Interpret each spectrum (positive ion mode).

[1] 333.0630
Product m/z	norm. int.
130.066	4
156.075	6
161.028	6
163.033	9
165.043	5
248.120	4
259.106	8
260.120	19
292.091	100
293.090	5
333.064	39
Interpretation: Ion formula C12H14N4NaO4S+; adduct and structure open. This ion alone may not settle the call. Much of the strong signal is not assigned to this ion. Elutes at 235 s.

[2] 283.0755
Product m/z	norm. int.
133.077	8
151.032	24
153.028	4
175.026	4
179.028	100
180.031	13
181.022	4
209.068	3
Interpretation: Ion formula probably C12H15N2O4S+. Elutes at 234 s.
Peaks: m/z 133.077 C8H9N2+; m/z 151.032 C7H7N2S+; m/z 179.028 C8H7N2OS+

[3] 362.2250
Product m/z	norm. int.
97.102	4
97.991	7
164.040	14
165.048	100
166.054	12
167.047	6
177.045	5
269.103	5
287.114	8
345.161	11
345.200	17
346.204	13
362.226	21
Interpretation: Precursor loses NH3 to 345.200. Ranked ion formulas (unconfirmed): C22H33ClNO+ 0.10. Elutes at 287 s.

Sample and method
Organism: Ceratotherium simum simum
Acquired on: maXis
Preparation in this study: Serum extracted with methanol; C18 reversed-phase UHPLC on Bruker maXis Q-TOF, positive mode LC-MS/MS.
This injection: treatment: undigested; extract: methanol; material: serum
Study: SD Zoo - Rhino serum - 2020
